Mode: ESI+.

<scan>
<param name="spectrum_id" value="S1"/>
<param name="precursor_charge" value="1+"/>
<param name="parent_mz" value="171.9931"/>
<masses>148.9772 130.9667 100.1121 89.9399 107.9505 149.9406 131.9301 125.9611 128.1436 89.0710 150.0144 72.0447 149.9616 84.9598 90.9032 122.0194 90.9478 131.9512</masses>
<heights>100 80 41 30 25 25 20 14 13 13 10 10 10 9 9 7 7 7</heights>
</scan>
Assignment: Likely inorganic or metal-containing ion. Confidence 0.80. RT 9 s.

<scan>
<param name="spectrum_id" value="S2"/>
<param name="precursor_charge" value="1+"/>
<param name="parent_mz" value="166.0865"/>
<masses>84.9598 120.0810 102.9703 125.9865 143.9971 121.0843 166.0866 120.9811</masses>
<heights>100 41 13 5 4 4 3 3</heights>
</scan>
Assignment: Ion formula C9H12NO2+; adduct and structure open. Much of the strong signal is not assigned to this ion. RT 11 s.

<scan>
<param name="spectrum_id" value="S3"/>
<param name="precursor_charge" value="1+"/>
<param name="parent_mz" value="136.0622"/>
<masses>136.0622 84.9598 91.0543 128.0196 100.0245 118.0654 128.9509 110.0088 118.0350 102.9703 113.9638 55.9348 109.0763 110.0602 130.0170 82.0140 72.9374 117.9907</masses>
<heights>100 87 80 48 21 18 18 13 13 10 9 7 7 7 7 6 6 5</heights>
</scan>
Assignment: Best ion formula, uncertain: C5H6N5+. This scan alone may not settle the call. Much of the strong signal is not assigned to this ion. RT 12 s.

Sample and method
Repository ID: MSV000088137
